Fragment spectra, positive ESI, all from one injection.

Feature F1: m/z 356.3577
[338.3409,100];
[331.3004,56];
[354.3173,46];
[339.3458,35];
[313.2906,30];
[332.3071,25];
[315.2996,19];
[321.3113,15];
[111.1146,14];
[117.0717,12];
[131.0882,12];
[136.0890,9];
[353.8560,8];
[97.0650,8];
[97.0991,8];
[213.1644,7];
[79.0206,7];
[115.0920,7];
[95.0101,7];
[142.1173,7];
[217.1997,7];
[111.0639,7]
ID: By mass alone: 97.0650 C6H9O+. RT 7.1 min.

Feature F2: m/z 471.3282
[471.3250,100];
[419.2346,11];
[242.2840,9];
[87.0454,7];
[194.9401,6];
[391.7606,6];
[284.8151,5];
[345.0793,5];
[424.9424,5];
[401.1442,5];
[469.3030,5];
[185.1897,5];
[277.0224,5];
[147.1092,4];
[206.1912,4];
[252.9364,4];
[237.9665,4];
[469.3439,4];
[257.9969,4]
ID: Best ion formula, uncertain: C24H48NaO7+. Another ion of the same compound would help confirm this. RT 7.3 min.

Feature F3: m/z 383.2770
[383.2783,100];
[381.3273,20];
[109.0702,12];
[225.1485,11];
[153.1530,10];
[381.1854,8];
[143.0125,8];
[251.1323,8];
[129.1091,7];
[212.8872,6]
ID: Best ion formula, uncertain: C22H39O5+. A better scan would help confirm this. RT 7.4 min.

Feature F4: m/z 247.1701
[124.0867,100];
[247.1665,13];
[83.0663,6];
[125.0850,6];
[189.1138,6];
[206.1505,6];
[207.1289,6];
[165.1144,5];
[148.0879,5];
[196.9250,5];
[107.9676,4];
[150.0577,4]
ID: Best ion formula, uncertain: C16H23O2+. A better scan would help confirm this. Much of the strong signal is not assigned to this ion. RT 7.0 min.

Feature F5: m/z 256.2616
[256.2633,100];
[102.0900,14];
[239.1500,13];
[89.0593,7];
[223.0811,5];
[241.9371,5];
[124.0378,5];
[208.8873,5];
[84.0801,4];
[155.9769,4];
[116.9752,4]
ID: The ion is C16H34NO+. A better scan would help confirm this. RT 7.1 min.

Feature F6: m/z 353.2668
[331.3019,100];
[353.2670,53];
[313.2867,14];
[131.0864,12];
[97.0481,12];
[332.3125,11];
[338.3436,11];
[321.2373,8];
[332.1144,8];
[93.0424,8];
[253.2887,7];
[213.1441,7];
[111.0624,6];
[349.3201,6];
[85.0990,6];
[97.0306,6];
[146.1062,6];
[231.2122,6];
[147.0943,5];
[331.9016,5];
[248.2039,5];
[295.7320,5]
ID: The ion is C19H38NaO4+. Another ion of the same compound would help confirm this. Much of the strong signal is not assigned to this ion. RT 7.2 min.

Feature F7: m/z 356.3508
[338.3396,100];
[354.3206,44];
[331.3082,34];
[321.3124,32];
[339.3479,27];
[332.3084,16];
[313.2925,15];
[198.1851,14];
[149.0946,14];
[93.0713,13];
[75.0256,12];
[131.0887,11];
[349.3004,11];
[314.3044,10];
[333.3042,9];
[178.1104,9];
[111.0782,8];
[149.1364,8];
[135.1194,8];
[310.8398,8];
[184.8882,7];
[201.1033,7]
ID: Best ion formula, uncertain: C22H46NO2+. Confidence 0.84. RT 7.1 min.
Structure candidates for C22H45NO2 [M+H]+, most likely first: N-butyl-12-hydroxyoctadecanamide, CCCCCCC(O)CCCCCCCCCCC(=O)NCCCC 0.05 | not listed 0.95
Peak assignments: m/z 198.1851 C12H24NO+ | m/z 314.3044 C19H40NO2+ (C3H6 lost) | m/z 321.3124 C22H41O+ (H2O + NH3 lost) | m/z 338.3396 C22H44NO+ (H2O lost)

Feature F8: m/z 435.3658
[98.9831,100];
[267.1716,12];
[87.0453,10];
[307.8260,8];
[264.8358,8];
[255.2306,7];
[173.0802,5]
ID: Best ion formula, uncertain: C24H51O6+. A better scan would help confirm this. Much of the strong signal is not assigned to this ion. RT 7.5 min.

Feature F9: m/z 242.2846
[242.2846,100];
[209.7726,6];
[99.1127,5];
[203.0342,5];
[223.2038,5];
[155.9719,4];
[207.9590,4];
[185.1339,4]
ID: Best ion formula, uncertain: C16H36N+. RT 6.3 min.

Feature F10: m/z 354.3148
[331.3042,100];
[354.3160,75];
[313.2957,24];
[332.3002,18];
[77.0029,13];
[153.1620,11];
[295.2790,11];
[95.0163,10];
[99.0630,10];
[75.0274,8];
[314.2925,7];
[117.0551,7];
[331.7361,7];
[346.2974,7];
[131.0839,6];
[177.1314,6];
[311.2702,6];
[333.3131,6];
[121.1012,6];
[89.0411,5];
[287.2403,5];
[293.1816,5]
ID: By mass alone: 121.1012 C9H13+, 117.0551 C5H9O3+. RT 7.9 min.

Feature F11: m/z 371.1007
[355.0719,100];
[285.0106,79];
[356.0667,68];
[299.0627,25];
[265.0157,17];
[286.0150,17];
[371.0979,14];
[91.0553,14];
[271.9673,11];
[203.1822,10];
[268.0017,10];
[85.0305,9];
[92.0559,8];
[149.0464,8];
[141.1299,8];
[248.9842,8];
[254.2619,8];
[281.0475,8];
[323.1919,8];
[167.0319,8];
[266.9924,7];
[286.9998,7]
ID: Likely siloxane background ion. Confidence 0.95. RT 8.2 min.

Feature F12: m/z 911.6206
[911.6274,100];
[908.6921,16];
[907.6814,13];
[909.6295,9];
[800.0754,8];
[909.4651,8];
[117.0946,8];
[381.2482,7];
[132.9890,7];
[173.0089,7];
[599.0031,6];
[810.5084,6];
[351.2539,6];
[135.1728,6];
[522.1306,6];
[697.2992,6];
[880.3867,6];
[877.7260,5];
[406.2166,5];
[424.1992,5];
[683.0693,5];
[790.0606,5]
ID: Best ion formula, uncertain: C45H92NaO16+. Another ion of the same compound would help confirm this. RT 6.4 min.

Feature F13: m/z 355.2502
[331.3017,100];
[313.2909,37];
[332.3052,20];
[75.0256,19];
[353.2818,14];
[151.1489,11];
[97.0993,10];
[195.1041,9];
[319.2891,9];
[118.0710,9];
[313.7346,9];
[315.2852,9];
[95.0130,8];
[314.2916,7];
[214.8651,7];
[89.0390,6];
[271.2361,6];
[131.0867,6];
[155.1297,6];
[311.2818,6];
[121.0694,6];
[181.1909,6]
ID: By mass alone: 95.0130 C5H3O2+, 89.0390 C7H5+. RT 7.7 min.

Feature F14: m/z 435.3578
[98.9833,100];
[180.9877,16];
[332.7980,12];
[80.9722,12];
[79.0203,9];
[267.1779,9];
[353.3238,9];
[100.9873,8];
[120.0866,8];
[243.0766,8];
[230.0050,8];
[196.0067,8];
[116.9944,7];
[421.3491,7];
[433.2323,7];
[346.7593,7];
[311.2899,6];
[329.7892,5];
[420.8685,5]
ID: Tentatively Tris(2-ethylhexyl)phosphate, CCCCC(CC)COP(=O)(OCC(CC)CCCC)OCC(CC)CCCC or a related isomer (C24H51O4P, [M+H]+). Confidence 0.63. RT 7.7 min.
Structure candidates for C24H51O4P [M+H]+, most likely first: Tris(2-ethylhexyl)phosphate, CCCCC(CC)COP(=O)(OCC(CC)CCCC)OCC(CC)CCCC 0.43 | not listed 0.57
Peak assignments: m/z 98.9833 H4O4P+

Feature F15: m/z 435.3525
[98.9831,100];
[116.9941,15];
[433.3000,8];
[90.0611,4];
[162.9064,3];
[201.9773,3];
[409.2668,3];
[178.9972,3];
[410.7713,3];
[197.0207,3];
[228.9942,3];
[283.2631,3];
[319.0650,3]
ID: Best ion formula, uncertain: C24H48N2NaO3+. A better scan would help confirm this. Confidence 0.67. RT 7.9 min.
Structure candidates for C24H48N2O3 [M+Na]+, most likely first: 2-amino-6-(octadecanoylamino)hexanoic acid, CCCCCCCCCCCCCCCCCC(=O)NCCCCC(N)C(=O)O 0.34 | not listed 0.66

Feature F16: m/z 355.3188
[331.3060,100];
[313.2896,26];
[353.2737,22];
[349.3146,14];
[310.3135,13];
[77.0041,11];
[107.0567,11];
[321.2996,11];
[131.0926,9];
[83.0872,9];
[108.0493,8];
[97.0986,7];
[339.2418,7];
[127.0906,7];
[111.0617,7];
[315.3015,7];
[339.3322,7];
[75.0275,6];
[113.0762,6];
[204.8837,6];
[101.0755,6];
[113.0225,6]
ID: By mass alone: 113.0225 C5H5O3+. RT 7.8 min.

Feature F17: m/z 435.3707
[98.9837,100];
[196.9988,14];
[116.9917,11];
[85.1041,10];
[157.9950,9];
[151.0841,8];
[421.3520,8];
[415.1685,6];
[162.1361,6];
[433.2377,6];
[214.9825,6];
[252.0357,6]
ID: Best ion formula, uncertain: C24H51O6+. A better scan would help confirm this. Much of the strong signal is not assigned to this ion. RT 7.4 min.

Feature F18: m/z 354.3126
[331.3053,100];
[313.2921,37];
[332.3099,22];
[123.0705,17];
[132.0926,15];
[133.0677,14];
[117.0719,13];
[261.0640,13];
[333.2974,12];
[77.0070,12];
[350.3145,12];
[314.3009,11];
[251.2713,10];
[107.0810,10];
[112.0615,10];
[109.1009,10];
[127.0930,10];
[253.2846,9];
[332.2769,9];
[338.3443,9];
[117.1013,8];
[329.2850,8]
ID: By mass alone: 117.1013 C5H13N2O+, 109.1009 C8H13+, 107.0810 C3H11N2O2+. RT 7.0 min.

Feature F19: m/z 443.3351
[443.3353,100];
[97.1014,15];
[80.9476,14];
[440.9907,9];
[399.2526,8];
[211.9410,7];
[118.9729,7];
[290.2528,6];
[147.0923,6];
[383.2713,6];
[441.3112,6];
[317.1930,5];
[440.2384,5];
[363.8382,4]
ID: Best ion formula, uncertain: C23H48NaO6+. Another ion of the same compound would help confirm this. RT 6.6 min.

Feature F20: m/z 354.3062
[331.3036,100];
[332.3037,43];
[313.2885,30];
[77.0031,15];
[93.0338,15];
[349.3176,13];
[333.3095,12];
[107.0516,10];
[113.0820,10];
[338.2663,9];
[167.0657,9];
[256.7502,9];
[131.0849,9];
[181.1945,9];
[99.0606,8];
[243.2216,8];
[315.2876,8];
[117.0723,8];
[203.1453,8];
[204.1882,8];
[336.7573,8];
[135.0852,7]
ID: By mass alone: 131.0849 C10H11+, 93.0338 C6H5O+. RT 8.1 min.

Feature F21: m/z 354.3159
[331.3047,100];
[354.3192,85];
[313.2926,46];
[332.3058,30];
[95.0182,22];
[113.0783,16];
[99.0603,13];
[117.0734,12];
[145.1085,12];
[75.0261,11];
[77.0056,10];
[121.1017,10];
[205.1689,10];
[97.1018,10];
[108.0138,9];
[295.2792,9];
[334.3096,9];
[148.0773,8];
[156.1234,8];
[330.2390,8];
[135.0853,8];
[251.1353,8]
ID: By mass alone: 121.1017 C9H13+, 97.1018 C7H13+. RT 7.5 min.

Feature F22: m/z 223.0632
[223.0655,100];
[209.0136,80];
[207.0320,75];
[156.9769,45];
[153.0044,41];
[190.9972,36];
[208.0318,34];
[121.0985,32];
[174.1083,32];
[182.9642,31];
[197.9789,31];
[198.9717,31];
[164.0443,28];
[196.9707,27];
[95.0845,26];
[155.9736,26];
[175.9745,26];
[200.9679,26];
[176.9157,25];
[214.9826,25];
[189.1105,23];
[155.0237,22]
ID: Best ion formula, uncertain: C9H19S3+. A better scan would help confirm this. Much of the strong signal is not assigned to this ion. RT 8.2 min.

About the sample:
Acquired on: maXis
Study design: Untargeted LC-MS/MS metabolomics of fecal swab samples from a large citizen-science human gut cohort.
Run type: blank
Study: AmericanGut3K dataset
Repository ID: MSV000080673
